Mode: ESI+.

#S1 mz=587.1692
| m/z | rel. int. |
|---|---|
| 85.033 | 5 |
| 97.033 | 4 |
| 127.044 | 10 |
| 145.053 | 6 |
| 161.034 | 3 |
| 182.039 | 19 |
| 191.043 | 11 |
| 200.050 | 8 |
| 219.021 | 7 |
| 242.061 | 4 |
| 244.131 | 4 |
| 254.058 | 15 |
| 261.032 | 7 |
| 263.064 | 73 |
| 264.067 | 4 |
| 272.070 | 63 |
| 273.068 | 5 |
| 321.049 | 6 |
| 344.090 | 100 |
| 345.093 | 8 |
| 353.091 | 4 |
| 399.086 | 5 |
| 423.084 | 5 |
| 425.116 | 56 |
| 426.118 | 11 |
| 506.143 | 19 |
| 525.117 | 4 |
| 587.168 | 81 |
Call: Neutral losses: C6H10O5 to 425.116, C12H20O10 to 263.064. It comes off at 2.2 min.

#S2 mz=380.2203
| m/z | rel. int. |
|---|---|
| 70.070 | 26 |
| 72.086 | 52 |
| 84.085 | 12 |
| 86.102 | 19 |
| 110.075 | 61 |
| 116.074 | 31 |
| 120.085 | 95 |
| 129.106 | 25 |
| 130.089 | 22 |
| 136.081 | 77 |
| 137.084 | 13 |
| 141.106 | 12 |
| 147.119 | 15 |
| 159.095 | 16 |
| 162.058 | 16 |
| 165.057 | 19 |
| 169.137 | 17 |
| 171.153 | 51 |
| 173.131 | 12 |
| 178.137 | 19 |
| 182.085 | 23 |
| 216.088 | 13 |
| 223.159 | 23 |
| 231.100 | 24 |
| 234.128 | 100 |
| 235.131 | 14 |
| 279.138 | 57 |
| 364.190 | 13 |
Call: Tentative composition C19H30N3O5+. A better scan would help confirm this. It comes off at 2.9 min.

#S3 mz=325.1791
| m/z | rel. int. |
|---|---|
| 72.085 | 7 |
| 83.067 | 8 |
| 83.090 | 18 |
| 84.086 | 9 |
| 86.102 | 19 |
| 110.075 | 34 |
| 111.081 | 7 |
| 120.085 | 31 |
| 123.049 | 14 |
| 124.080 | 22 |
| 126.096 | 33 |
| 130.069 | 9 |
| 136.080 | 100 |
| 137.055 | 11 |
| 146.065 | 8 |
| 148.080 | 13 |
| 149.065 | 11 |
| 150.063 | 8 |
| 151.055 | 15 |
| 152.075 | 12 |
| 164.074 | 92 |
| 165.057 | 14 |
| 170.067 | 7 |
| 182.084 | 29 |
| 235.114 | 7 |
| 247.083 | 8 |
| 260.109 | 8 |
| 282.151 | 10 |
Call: Tentative composition C16H25N2O5+. The call may need more than this one scan. Some main peaks are unassigned, so the spectrum may be mixed. It comes off at 3.5 min.

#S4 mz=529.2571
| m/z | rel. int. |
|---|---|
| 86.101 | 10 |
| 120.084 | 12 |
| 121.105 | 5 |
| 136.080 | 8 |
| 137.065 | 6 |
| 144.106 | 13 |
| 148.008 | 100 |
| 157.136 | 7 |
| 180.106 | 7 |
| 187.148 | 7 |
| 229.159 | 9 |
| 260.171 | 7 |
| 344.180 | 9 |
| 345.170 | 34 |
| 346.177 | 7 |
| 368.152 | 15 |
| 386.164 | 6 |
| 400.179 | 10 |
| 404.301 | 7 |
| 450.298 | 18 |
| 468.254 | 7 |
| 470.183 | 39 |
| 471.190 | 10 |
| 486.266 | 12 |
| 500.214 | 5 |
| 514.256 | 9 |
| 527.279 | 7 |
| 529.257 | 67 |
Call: Neutral losses: C3H9N to 470.183. It comes off at 4.2 min.

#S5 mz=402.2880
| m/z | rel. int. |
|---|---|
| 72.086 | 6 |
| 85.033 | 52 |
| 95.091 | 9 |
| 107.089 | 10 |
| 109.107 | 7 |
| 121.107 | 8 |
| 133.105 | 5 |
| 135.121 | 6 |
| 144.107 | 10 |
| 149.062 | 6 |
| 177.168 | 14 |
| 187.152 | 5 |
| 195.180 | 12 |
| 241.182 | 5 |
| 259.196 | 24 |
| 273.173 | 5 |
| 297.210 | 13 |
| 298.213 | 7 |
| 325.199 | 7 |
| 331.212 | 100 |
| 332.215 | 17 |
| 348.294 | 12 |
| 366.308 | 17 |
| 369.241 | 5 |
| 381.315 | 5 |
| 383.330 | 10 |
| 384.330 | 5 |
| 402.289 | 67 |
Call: Ion formula C21H40NO6+; adduct and structure open. It comes off at 4.9 min.

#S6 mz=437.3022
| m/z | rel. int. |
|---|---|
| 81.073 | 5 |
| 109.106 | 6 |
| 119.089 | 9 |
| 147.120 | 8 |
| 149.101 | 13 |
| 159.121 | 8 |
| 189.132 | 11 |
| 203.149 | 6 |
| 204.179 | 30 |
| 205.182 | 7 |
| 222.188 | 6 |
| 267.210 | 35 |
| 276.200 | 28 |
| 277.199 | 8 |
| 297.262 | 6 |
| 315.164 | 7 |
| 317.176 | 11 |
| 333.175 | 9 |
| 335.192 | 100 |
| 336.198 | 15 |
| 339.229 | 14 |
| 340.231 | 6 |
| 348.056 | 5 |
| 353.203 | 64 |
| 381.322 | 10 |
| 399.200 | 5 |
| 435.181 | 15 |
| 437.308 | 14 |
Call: Ion formula C27H42NaO3+; adduct and structure open. Another ion of the same compound would help confirm this. Some main peaks are unassigned, so the spectrum may be mixed. It comes off at 5.5 min.

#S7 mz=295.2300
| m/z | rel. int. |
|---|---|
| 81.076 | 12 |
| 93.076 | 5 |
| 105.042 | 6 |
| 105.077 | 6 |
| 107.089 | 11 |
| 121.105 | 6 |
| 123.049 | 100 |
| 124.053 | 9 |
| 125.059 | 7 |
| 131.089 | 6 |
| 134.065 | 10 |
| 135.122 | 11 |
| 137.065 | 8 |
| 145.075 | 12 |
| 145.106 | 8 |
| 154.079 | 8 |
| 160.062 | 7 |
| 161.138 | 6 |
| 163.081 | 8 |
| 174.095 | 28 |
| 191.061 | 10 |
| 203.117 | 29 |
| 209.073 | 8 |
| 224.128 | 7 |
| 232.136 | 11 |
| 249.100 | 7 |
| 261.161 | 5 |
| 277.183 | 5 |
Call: Tentative composition C18H31O3+. May be an in-source fragment. Some main peaks are unassigned, so the spectrum may be mixed. It comes off at 5.5 min.

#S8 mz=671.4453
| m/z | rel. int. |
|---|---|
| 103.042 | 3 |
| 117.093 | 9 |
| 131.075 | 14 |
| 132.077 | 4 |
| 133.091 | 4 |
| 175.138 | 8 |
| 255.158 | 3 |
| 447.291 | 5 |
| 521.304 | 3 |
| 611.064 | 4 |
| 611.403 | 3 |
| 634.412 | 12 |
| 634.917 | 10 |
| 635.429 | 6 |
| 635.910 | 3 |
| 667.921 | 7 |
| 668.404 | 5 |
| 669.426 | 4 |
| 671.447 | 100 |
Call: Neutral losses: 2 H2O to 635.429. It comes off at 8.0 min.

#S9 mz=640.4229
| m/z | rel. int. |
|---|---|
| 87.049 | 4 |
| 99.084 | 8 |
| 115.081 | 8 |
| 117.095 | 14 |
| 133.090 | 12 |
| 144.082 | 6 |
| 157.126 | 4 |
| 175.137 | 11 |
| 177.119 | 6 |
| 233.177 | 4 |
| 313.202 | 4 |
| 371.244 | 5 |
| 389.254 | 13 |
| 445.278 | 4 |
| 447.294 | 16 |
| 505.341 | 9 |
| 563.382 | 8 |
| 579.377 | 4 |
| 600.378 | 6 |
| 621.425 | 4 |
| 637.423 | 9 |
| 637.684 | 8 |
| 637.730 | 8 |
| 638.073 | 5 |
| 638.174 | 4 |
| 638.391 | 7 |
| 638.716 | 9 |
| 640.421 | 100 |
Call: No annotation. It comes off at 8.8 min.

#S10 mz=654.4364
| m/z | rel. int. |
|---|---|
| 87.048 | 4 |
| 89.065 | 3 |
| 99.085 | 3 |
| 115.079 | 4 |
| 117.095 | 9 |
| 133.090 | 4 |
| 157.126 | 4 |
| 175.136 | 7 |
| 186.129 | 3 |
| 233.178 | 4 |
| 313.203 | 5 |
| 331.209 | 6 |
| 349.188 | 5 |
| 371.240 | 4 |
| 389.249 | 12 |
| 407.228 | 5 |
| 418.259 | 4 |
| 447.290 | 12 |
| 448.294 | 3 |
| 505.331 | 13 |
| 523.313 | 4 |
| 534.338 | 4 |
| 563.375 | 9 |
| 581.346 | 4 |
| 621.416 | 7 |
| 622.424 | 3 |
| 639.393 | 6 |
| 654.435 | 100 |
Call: Neutral losses: C3H9NO2 to 563.375. It comes off at 9.4 min.

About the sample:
Species: Mus musculus
Acquired on: impact
Time: day 24 post-infection
Material: feces
Treatment: Trypanosoma cruzi infection (CL+Luc)
Latitude and longitude as deposited: 32.84 N, 117.26 W
Method: LC-MS C18 positive ESI, maXis Impact
Extract: 50% methanol
Infection phase: post
Health: Chagas disease (infected)
Tags: Chagas, fecal, Trypanosoma cruzi
Repository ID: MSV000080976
